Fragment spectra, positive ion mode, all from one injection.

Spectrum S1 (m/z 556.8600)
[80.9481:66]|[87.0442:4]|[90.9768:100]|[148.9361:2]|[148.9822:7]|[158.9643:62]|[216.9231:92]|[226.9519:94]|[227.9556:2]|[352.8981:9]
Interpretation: Reads as inorganic or metal-containing ion. (p = 0.80). RT 462 s.

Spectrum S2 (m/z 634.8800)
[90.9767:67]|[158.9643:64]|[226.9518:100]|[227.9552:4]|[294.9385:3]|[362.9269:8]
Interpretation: Reads as inorganic or metal-containing ion. (p = 0.80). RT 462 s.

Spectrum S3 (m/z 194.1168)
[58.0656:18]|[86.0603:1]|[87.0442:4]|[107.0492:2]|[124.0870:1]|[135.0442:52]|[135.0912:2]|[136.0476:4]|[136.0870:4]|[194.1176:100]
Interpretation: [M]+ of C11H16NO2; a weak lead is (4-carboxyphenyl)methyl-trimethylazanium, C[N+](C)(C)Cc1ccc(C(=O)O)cc1 or something close to it. (p = 0.52). RT 462 s.
Assigned peaks: m/z 58.0656 C3H8N+; m/z 87.0442 C4H7O2+; m/z 135.0442 C8H7O2+ loss of C3H9N; m/z 194.1176 C11H16NO2+ (precursor)
Structure candidates for C11H16NO2 [M]+, most likely first: (4-carboxyphenyl)methyl-trimethylazanium, C[N+](C)(C)Cc1ccc(C(=O)O)cc1 0.34; (3-carboxyphenyl)methyl-trimethylazanium, C[N+](C)(C)Cc1cccc(C(=O)O)c1 0.06; other 0.60

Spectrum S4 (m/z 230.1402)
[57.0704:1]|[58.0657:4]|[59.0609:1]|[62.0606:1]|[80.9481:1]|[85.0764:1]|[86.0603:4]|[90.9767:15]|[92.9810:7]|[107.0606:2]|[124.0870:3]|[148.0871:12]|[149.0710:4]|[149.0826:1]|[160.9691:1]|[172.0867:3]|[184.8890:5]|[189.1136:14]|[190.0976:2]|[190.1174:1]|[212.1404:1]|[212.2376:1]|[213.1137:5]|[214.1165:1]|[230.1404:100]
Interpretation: The ion is C12H16N5+. Likely class: Diazines. (p = 0.94). RT 463 s.
Assigned peaks: m/z 57.0704 C4H9+; m/z 58.0657 C3H8N+; m/z 59.0609 C2H7N2+; m/z 85.0764 C4H9N2+; m/z 107.0606 C6H7N2+; m/z 124.0870 C6H10N3+; m/z 148.0871 C8H10N3+ loss of C4H6N2; m/z 149.0826 C7H9N4+ loss of C5H7N; m/z 172.0867 C10H10N3+ loss of C2H6N2; m/z 189.1136 C10H13N4+ loss of C2H3N; m/z 213.1137 C12H13N4+ loss of NH3; m/z 230.1404 C12H16N5+ (precursor)

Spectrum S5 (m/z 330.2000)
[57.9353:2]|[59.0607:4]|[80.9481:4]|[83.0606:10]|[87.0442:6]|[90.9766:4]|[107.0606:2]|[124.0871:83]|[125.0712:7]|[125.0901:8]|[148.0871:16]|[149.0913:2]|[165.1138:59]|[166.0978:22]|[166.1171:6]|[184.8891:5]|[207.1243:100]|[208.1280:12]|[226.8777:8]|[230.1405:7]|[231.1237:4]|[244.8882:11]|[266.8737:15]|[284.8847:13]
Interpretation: Low-mass fragments fit 87.0442 C4H7O2+, 83.0606 C4H7N2+. No confident formula. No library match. RT 464 s.

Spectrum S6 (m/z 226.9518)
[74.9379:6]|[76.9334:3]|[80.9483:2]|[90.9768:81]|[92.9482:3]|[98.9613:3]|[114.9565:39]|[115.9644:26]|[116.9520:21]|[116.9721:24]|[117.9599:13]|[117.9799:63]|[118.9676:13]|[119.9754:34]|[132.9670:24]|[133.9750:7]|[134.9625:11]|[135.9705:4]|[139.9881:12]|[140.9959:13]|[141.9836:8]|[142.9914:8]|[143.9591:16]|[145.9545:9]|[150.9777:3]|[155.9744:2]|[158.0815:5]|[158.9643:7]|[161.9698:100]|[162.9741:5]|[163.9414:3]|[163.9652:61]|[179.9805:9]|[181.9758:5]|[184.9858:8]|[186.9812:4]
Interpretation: Reads as inorganic or metal-containing ion. (p = 0.80). RT 464 s.

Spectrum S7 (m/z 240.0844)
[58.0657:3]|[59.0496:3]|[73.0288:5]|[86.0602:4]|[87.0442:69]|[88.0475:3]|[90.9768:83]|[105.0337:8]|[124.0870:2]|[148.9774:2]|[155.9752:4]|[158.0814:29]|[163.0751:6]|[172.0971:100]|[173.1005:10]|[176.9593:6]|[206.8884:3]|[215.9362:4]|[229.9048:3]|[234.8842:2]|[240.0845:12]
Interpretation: Ion formula probably C9H15NNaO5+. This ion alone may not settle the call. (p = 0.69). RT 464 s.
Assigned peaks: m/z 73.0288 C3H5O2+; m/z 86.0602 C4H8NO+; m/z 87.0442 C4H7O2+; m/z 105.0337 C7H5O+; m/z 158.0814 C7H12NO3+ loss of C2H3NaO2; m/z 172.0971 C8H14NO3+ loss of CHNaO2; m/z 240.0845 C9H15NNaO5+ (precursor)

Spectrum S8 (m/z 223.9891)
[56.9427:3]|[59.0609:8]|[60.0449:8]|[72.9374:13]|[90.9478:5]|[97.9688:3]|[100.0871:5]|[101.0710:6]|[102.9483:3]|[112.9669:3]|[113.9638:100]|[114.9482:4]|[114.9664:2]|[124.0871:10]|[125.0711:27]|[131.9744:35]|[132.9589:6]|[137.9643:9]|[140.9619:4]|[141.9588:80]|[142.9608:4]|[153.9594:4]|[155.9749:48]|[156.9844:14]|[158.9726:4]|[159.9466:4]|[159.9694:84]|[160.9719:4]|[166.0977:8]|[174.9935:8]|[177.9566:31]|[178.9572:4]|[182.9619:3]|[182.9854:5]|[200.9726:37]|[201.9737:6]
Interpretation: Reads as inorganic or metal-containing ion. (p = 0.80). RT 465 s.

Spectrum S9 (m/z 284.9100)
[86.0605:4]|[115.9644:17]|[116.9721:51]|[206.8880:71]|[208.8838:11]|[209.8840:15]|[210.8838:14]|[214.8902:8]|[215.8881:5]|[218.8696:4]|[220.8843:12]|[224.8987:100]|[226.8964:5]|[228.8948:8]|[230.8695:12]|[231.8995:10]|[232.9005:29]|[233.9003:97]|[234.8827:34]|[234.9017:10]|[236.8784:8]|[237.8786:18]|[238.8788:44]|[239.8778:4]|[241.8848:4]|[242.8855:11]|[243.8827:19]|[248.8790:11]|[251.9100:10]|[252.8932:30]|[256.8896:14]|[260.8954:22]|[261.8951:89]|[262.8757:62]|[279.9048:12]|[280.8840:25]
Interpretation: Reads as inorganic or metal-containing ion. (p = 0.80). RT 465 s.

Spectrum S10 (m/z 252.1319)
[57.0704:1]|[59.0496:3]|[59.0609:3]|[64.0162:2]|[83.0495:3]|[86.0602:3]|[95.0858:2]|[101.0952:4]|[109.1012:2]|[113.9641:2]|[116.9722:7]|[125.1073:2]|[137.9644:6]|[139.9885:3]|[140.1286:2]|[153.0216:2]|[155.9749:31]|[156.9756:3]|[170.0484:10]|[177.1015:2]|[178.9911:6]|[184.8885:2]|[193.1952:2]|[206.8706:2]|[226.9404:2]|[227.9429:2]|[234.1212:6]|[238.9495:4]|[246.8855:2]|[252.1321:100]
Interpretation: Losses from the precursor: H2O to 234.1212. Low-mass fragments fit 95.0858 C7H11+, 86.0602 C4H8NO+, 59.0609 C2H7N2+, 59.0496 C3H7O+. No confident formula. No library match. RT 465 s.

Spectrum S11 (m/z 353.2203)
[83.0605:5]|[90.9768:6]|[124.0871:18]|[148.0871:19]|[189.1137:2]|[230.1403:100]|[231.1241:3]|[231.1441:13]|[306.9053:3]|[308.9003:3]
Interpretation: Reads as magnesium adduct ion (MgC13H35N3O4S+). (p = 0.71). RT 465 s.

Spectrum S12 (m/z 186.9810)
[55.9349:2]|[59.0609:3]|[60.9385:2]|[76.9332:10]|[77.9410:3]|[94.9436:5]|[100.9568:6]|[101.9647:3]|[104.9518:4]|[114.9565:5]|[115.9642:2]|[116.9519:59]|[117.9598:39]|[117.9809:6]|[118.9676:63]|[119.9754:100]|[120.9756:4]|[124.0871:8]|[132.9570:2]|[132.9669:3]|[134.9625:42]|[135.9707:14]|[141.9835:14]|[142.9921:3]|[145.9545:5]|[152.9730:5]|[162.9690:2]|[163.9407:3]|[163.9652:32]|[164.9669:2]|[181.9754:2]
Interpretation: Reads as inorganic or metal-containing ion. (p = 0.80). RT 465 s.

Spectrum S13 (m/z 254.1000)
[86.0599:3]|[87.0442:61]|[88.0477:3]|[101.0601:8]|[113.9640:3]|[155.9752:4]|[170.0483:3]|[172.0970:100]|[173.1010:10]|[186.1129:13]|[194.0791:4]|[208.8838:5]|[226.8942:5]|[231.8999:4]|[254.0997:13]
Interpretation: [M+Na]+ of C10H17NO5; best candidate, uncertain: 2-[acetyl(2-acetyloxyethyl)amino]ethyl acetate, CC(=O)OCCN(CCOC(C)=O)C(C)=O. (p = 0.64). RT 466 s.
Assigned peaks: m/z 87.0442 C4H7O2+; m/z 101.0601 C5H9O2+; m/z 172.0970 C8H14NO3+ loss of C2H3NaO2; m/z 186.1129 C9H16NO3+ loss of CHNaO2; m/z 254.0997 C10H17NNaO5+ (precursor)
Structure candidates for C10H17NO5 [M+Na]+, most likely first: 2-[acetyl(2-acetyloxyethyl)amino]ethyl acetate, CC(=O)OCCN(CCOC(C)=O)C(C)=O 0.64; other 0.36

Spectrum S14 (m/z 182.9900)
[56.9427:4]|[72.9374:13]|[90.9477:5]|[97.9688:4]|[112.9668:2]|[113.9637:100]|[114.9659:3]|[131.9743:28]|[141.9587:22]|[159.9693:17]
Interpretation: Reads as inorganic or metal-containing ion. (p = 0.80). RT 466 s.

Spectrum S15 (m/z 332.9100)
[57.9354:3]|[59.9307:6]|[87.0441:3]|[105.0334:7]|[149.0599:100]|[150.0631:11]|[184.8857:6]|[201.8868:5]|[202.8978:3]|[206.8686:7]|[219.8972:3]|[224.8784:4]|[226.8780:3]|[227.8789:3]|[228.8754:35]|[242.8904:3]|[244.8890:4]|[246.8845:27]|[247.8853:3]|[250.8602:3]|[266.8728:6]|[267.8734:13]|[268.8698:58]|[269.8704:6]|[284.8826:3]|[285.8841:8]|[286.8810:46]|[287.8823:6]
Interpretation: Reads as inorganic or metal-containing ion. (p = 0.80). RT 466 s.

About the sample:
Organism: Homo sapiens
Instrument: Q Exactive
This injection: extract: ethanol-water (9:1); time: day 2; material: arm skin swab; method: C18 reverse phase, positive ESI, Q Exactive
Tags: SEED, untargeted metabolomics, fecal
MassIVE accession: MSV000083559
